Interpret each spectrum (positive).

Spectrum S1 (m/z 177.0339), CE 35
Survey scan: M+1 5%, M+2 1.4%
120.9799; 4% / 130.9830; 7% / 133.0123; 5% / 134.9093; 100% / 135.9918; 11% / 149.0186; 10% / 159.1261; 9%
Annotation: Reads as inorganic or metal-containing ion. This scan alone may not settle the call. Confidence 0.78. It comes off at 16.3 min.

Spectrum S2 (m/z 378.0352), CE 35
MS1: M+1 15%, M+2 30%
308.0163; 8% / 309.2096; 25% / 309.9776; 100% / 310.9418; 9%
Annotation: Reads as inorganic or metal-containing ion. Confidence 0.80. It comes off at 16.4 min.

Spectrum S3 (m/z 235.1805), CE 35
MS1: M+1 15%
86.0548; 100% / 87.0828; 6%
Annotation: Best ion formula, uncertain: C14H23N2O+. Much of the strong signal is not assigned to this ion. It comes off at 16.4 min.

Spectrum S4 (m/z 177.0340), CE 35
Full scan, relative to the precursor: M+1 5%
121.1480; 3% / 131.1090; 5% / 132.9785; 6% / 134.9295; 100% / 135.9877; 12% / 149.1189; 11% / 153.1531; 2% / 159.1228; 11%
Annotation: Reads as inorganic or metal-containing ion. This scan alone may not settle the call. Confidence 0.78. It comes off at 16.4 min.

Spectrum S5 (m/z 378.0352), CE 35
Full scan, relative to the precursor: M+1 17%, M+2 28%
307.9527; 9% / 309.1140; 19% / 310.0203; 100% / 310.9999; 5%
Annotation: Reads as inorganic or metal-containing ion. This scan alone may not settle the call. Confidence 0.78. It comes off at 16.4 min.

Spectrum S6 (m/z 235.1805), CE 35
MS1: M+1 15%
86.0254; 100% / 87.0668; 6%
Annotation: Best ion formula, uncertain: C14H23N2O+. Much of the strong signal is not assigned to this ion. It comes off at 16.4 min.

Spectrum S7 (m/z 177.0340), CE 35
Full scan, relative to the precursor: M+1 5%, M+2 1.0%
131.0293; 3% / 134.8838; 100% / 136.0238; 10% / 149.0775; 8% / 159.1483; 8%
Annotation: Reads as inorganic or metal-containing ion. This scan alone may not settle the call. Confidence 0.78. It comes off at 16.4 min.

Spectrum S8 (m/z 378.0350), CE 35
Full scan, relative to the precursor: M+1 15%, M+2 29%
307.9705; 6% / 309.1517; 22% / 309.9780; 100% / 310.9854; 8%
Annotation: Reads as inorganic or metal-containing ion. This scan alone may not settle the call. Confidence 0.78. It comes off at 16.4 min.

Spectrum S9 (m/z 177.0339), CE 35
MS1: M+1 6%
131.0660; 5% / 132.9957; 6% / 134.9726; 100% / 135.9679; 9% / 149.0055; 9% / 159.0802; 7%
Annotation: Reads as inorganic or metal-containing ion. This scan alone may not settle the call. Confidence 0.78. It comes off at 16.4 min.

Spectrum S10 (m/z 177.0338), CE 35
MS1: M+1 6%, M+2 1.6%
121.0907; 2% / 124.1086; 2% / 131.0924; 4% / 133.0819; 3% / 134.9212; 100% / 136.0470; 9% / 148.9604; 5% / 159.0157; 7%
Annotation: Reads as inorganic or metal-containing ion. Confidence 0.80. It comes off at 16.5 min.

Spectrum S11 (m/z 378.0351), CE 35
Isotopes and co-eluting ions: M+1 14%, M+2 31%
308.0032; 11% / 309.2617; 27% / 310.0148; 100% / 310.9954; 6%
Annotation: Reads as inorganic or metal-containing ion. This scan alone may not settle the call. Confidence 0.78. It comes off at 16.5 min.

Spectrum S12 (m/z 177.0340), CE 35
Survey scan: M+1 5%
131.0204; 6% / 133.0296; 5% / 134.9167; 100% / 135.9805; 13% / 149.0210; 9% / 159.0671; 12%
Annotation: Reads as inorganic or metal-containing ion. This scan alone may not settle the call. Confidence 0.78. It comes off at 16.5 min.

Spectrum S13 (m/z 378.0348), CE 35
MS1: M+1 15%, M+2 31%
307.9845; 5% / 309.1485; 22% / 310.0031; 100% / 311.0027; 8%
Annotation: Reads as inorganic or metal-containing ion. This scan alone may not settle the call. Confidence 0.78. It comes off at 16.5 min.

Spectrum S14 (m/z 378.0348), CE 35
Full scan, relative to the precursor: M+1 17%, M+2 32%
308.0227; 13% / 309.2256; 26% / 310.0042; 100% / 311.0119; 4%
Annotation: Reads as inorganic or metal-containing ion. This scan alone may not settle the call. Confidence 0.78. It comes off at 16.5 min.

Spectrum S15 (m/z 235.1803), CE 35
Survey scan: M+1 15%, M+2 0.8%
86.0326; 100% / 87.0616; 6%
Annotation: Best ion formula, uncertain: C14H23N2O+. Much of the strong signal is not assigned to this ion. It comes off at 16.5 min.

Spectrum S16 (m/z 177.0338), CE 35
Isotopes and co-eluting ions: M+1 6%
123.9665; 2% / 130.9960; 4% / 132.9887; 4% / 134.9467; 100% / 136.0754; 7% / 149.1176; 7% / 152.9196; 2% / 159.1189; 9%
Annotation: Reads as inorganic or metal-containing ion. This scan alone may not settle the call. Confidence 0.78. It comes off at 16.6 min.

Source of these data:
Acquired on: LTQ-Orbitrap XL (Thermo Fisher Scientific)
Sample metadata: a blank or control run
Project: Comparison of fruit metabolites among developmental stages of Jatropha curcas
